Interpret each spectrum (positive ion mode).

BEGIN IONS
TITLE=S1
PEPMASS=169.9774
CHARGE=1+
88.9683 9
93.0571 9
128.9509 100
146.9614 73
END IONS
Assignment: Reads as inorganic or metal-containing ion. Elutes at 295 s.

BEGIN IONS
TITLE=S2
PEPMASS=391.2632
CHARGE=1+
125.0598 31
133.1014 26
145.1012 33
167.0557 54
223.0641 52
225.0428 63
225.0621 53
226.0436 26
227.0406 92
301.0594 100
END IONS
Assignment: Best ion formula, uncertain: C27H35O2+. A better scan would help confirm this. Much of the strong signal is not assigned to this ion. Elutes at 318 s.

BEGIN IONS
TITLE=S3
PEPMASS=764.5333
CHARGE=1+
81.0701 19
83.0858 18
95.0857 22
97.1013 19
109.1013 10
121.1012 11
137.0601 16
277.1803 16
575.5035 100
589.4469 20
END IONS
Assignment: Low-mass fragments fit 137.0601 C8H9O2+, 121.1012 C9H13+, 109.1013 C8H13+, 97.1013 C7H13+, 95.0857 C7H11+, 83.0858 C6H11+, 81.0701 C6H9+. No formula scored well. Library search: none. Elutes at 323 s.

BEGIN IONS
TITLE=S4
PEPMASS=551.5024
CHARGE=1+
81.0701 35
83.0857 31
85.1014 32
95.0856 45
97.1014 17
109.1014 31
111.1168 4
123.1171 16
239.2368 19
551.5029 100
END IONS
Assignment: Best ion formula, uncertain: C35H67O4+. Likely class: Glycerolipids. Elutes at 311 s.
Peak assignments: 551.5029 C35H67O4+ precursor | 239.2368 C16H31O+ | 123.1171 C9H15+ | 111.1168 C8H15+ | 109.1014 C8H13+ | 97.1014 C7H13+ | 95.0856 C7H11+ | 85.1014 C6H13+ | 83.0857 C6H11+ | 81.0701 C6H9+

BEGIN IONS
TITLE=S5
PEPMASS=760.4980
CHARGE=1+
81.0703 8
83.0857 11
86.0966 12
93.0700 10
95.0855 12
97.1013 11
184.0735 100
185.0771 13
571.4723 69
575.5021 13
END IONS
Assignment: Low-mass fragments fit 97.1013 C7H13+, 95.0855 C7H11+, 93.0700 C7H9+, 86.0966 C5H12N+, 83.0857 C6H11+, 81.0703 C6H9+. No formula scored well. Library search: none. Elutes at 311 s.

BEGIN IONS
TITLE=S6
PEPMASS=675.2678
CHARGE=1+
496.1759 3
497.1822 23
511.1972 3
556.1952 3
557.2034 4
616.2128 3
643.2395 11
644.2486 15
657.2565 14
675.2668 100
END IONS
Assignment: Neutral losses: H2O to 657.2565. Formula candidates: C32H40FN4O11+ (score 0.60, explains 95%); C38H40N2NaO8+ (score 0.36, explains 95%). Top candidate: [M+H]+ of C32H39FN4O11. Under C32H40FN4O11+: main product ions: 657.2565 C32H38FN4O10+, 643.2395 C31H36FN4O10+, 556.1952 C24H31FN3O11+. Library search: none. Elutes at 279 s.

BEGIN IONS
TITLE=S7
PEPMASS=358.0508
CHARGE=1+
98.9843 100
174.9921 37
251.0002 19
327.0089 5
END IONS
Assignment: Best ion formula, uncertain: C10H24Cl3NO4P+. Likely class: Organic phosphoric acids and derivatives. Elutes at 276 s.
Chance of each structure for C10H20Cl3O4P [M+NH4]+: CC(CCl)OP(=O)(OC(C)CCl)OC(C)CCCl (in silico): 0.06 | O=P(OCCCCl)(OCCCCl)OCCCCCl (in silico): 0.05 | CCC(Cl)COP(=O)(OCC(C)Cl)OCC(C)Cl (in silico): 0.05 | not listed: 0.84
Peak assignments: 327.0089 C9H19Cl3O4P+ loss of CH5N

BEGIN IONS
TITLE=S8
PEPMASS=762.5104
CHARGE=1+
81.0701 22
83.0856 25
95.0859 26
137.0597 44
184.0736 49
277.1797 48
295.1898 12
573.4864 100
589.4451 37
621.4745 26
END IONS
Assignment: Low-mass fragments fit 95.0859 C7H11+, 83.0856 C6H11+, 81.0701 C6H9+. No formula scored well. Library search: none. Elutes at 317 s.

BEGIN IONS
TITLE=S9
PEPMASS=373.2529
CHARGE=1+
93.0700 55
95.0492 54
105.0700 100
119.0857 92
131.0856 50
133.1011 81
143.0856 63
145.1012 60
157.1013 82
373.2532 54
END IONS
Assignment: Best ion formula, uncertain: C27H33O+. Another ion of the same compound would help confirm this. Elutes at 308 s.
Peak assignments: 373.2532 C27H33O+ precursor | 157.1013 C12H13+ | 145.1012 C11H13+ | 143.0856 C11H11+ | 133.1011 C10H13+ | 131.0856 C10H11+ | 119.0857 C9H11+ | 105.0700 C8H9+ | 95.0492 C6H7O+ | 93.0700 C7H9+

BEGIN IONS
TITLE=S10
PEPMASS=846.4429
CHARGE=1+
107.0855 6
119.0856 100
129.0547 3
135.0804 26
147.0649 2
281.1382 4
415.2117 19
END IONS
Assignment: Low-mass fragments fit 135.0804 C9H11O+, 119.0856 C9H11+, 107.0855 C8H11+. No formula scored well. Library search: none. Elutes at 289 s.

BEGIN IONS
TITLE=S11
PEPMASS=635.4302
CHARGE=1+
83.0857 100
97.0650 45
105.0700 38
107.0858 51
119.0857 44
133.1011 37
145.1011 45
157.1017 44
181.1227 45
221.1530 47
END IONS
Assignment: Best ion formula, uncertain: C40H59O6+. Another ion of the same compound would help confirm this. Elutes at 317 s.
Peak assignments: 221.1530 C14H21O2+ | 181.1227 C11H17O2+ | 157.1017 C12H13+ | 145.1011 C11H13+ | 133.1011 C10H13+ | 119.0857 C9H11+ | 107.0858 C8H11+ | 105.0700 C8H9+ | 97.0650 C6H9O+ | 83.0857 C6H11+

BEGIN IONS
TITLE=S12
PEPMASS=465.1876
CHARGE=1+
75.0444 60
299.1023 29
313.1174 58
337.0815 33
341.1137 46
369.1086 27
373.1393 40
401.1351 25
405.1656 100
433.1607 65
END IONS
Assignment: Best ion formula, uncertain: C22H29N2O9+. Elutes at 303 s.
Peak assignments: 433.1607 C21H25N2O8+ loss of CH4O | 405.1656 C20H25N2O7+ loss of C2H4O2 | 401.1351 C20H21N2O7+ loss of C2H8O2 | 373.1393 C19H21N2O6+ loss of C3H8O3 | 369.1086 C19H17N2O6+ loss of C3H12O3 | 313.1174 C17H17N2O4+ | 299.1023 C16H15N2O4+ | 75.0444 C3H7O2+

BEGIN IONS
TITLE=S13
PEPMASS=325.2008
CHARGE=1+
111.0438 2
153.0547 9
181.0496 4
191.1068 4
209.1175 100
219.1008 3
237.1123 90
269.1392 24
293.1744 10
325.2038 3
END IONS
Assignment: Ion C18H29O5+, likely [M+H]+ of C18H28O5; structure open. Elutes at 305 s.
Peak assignments: 325.2038 C18H29O5+ precursor | 293.1744 C17H25O4+ loss of CH4O | 269.1392 C14H21O5+ loss of C4H8 | 237.1123 C13H17O4+ loss of C5H12O | 209.1175 C12H17O3+ | 191.1068 C12H15O2+ | 153.0547 C8H9O3+

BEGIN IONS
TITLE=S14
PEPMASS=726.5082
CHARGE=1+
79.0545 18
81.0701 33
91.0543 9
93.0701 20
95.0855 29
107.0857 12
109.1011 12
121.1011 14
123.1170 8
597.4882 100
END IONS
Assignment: Tentatively CCC=CCC=CCC=CCCCCCCCC(=O)OC(COC(=O)CCCCCCCC=CCC=CCCCCC)COP(=O)(O)OC or a related isomer (C40H69O8P, [M+NH4]+). Likely class: Glycerophospholipids. Elutes at 310 s.
Chance of each structure for C40H69O8P [M+NH4]+: CCC=CCC=CCC=CCCCCCCCC(=O)OC(COC(=O)CCCCCCCC=CCC=CCCCCC)COP(=O)(O)OC: 0.66 | CCC=CCC=CCC=CCCCCCCCCCC(=O)OC(COC(=O)CCCCCCCC=CCC=CCCC)COP(=O)(O)OC: 0.04 | not listed: 0.30
Peak assignments: 597.4882 C39H65O4+ | 123.1170 C9H15+ | 121.1011 C9H13+ | 109.1011 C8H13+ | 107.0857 C8H11+ | 95.0855 C7H11+ | 93.0701 C7H9+ | 91.0543 C7H7+ | 81.0701 C6H9+ | 79.0545 C6H7+

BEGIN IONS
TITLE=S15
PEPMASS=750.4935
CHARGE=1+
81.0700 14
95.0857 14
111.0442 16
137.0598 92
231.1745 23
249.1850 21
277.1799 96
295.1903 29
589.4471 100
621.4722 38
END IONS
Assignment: Low-mass fragments fit 111.0442 C6H7O2+, 95.0857 C7H11+, 81.0700 C6H9+. Formula candidates: C45H68NO8+ (score 0.28, explains 97%). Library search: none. Elutes at 318 s.

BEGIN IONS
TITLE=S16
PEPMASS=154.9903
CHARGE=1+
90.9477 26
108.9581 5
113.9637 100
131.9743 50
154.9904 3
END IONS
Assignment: Reads as inorganic or metal-containing ion. Elutes at 294 s.

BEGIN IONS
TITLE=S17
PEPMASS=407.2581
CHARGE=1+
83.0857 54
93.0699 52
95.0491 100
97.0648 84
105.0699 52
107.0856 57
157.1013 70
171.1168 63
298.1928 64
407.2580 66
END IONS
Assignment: Best ion formula, uncertain: C27H35O3+. Elutes at 312 s.
Peak assignments: 407.2580 C27H35O3+ precursor | 298.1928 C20H26O2+• | 171.1168 C13H15+ | 157.1013 C12H13+ | 107.0856 C8H11+ | 105.0699 C8H9+ | 97.0648 C6H9O+ | 95.0491 C6H7O+ | 93.0699 C7H9+ | 83.0857 C6H11+

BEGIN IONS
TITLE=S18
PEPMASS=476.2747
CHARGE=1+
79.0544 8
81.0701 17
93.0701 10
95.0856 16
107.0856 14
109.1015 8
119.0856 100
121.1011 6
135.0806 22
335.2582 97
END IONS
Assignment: Low-mass fragments fit 135.0806 C9H11O+, 121.1011 C9H13+, 119.0856 C9H11+, 109.1015 C8H13+, 107.0856 C8H11+, 95.0856 C7H11+, 93.0701 C7H9+, 81.0701 C6H9+, 79.0544 C6H7+. Formula candidates: C21H44NNaO7P+ (score 0.18, explains 97%). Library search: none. Elutes at 288 s.

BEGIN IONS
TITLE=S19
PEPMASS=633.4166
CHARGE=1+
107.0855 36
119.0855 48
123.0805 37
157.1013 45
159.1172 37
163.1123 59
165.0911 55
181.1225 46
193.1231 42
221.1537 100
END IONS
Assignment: Best ion formula, uncertain: C40H57O6+. Elutes at 322 s.
Peak assignments: 221.1537 C14H21O2+ | 193.1231 C12H17O2+ | 181.1225 C11H17O2+ | 165.0911 C10H13O2+ | 163.1123 C11H15O+ | 159.1172 C12H15+ | 157.1013 C12H13+ | 123.0805 C8H11O+ | 119.0855 C9H11+ | 107.0855 C8H11+

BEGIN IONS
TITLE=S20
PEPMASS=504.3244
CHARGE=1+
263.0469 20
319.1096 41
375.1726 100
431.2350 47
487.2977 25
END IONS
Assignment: [M+NH4]+ of C29H43O4P; best candidate, uncertain: CC(C)(C)c1cc2c(c(C(C)(C)C)c1)OP(=O)(O)Oc1c(cc(C(C)(C)C)cc1C(C)(C)C)C2. Elutes at 328 s.
Chance of each structure for C29H43O4P [M+NH4]+: CC(C)(C)c1cc2c(c(C(C)(C)C)c1)OP(=O)(O)Oc1c(cc(C(C)(C)C)cc1C(C)(C)C)C2: 0.63 | not listed: 0.37
Peak assignments: 487.2977 C29H44O4P+ loss of NH3 | 431.2350 C25H36O4P+ loss of C4H11N | 375.1726 C21H28O4P+ | 319.1096 C17H20O4P+ | 263.0469 C13H12O4P+

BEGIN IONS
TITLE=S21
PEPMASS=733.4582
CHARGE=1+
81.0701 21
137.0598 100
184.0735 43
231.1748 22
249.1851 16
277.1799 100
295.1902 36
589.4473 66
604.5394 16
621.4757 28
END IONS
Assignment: Low-mass fragments fit 81.0701 C6H9+. No formula scored well. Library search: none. Elutes at 328 s.

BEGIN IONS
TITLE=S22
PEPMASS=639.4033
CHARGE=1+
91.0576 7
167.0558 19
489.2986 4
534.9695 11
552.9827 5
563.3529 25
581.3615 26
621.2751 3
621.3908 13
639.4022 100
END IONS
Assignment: Best ion formula, uncertain: C40H56NaO5+. Another ion of the same compound would help confirm this. Elutes at 325 s.

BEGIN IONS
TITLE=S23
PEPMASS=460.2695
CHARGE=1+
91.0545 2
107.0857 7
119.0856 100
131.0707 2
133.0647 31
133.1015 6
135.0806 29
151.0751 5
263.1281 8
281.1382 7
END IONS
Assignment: Best ion formula, uncertain: C26H38NO6+. A better scan would help confirm this. Elutes at 298 s.
Peak assignments: 281.1382 C15H21O5+ | 263.1281 C15H19O4+ | 151.0751 C9H11O2+ | 135.0806 C9H11O+ | 133.1015 C10H13+ | 133.0647 C9H9O+ | 119.0856 C9H11+ | 107.0857 C8H11+

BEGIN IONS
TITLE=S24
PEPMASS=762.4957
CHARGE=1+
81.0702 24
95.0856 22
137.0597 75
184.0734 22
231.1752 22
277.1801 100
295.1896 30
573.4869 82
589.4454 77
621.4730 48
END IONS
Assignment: Low-mass fragments fit 95.0856 C7H11+, 81.0702 C6H9+. No formula scored well. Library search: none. Elutes at 309 s.

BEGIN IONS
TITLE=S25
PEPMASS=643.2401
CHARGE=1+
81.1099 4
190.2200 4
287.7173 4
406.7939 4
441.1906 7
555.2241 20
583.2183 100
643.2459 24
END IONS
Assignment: Ion C34H35N4O9+, likely [M+H]+ of C34H34N4O9; structure open. Elutes at 322 s.
Peak assignments: 643.2459 C34H35N4O9+ precursor | 583.2183 C32H31N4O7+ loss of C2H4O2 | 555.2241 C31H31N4O6+ loss of C3H4O3 | 441.1906 C25H29O7+

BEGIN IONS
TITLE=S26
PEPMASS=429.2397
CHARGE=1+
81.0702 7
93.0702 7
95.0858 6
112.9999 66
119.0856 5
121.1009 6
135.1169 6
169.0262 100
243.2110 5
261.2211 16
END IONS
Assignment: Best ion formula, uncertain: C22H38O6P+. Another ion of the same compound would help confirm this. Elutes at 301 s.
Peak assignments: 261.2211 C18H29O+ | 243.2110 C18H27+ | 169.0262 C4H10O5P+ | 135.1169 C10H15+ | 121.1009 C9H13+ | 119.0856 C9H11+ | 112.9999 CH6O4P+ | 95.0858 C7H11+ | 93.0702 C7H9+ | 81.0702 C6H9+

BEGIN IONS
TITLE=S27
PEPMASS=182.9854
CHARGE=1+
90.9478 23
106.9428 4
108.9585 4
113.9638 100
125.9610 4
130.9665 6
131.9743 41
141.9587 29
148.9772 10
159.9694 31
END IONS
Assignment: Reads as inorganic or metal-containing ion. Elutes at 303 s.

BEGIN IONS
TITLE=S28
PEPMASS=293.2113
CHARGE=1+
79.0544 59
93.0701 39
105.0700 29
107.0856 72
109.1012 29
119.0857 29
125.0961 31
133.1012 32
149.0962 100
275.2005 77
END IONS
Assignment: Tentatively the lipid FA 18:4;O (C18H28O3, [M+H]+). Elutes at 309 s.
Peak assignments: 275.2005 C18H27O2+ loss of H2O | 149.0962 C10H13O+ | 133.1012 C10H13+ | 125.0961 C8H13O+ | 119.0857 C9H11+ | 109.1012 C8H13+ | 107.0856 C8H11+ | 105.0700 C8H9+ | 93.0701 C7H9+ | 79.0544 C6H7+

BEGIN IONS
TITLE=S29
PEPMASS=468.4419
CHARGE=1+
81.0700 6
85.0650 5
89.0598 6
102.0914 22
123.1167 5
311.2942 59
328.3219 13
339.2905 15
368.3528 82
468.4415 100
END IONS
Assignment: Tentatively CCCCCCCCCCCCCCCCCC(=O)OCCN1C(C)(C)CC(O)CC1(C)C or a related isomer (C29H57NO3, [M+H]+). Elutes at 319 s.
Chance of each structure for C29H57NO3 [M+H]+: CCCCCCCCCCCCCCCCCC(=O)OCCN1C(C)(C)CC(O)CC1(C)C: 0.54 | not listed: 0.46
Peak assignments: 468.4415 C29H58NO3+ precursor | 368.3528 C23H46NO2+ | 339.2905 C21H39O3+ | 328.3219 C20H42NO2+ | 311.2942 C20H39O2+ | 123.1167 C9H15+ | 102.0914 C5H12NO+ | 85.0650 C5H9O+ | 81.0700 C6H9+

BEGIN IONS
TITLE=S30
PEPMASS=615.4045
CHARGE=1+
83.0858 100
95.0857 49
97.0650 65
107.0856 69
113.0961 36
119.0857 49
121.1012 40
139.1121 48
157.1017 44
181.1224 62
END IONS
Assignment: Best ion formula, uncertain: C40H55O5+. Another ion of the same compound would help confirm this. Elutes at 327 s.
Peak assignments: 181.1224 C11H17O2+ | 157.1017 C12H13+ | 139.1121 C9H15O+ | 121.1012 C9H13+ | 119.0857 C9H11+ | 113.0961 C7H13O+ | 107.0856 C8H11+ | 97.0650 C6H9O+ | 95.0857 C7H11+ | 83.0858 C6H11+

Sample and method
Organism or sample type: Cucumis melo (melon)
Mass spectrometer: Q Exactive
Study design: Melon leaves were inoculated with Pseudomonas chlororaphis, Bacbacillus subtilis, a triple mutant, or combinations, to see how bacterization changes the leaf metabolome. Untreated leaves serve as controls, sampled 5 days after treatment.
Material: leaves
Treatment: Bacillus subtilis triple mutant alone
Time: 5 days
Dataset: bacterized leaves
Tags: Leaves changes after bacterization
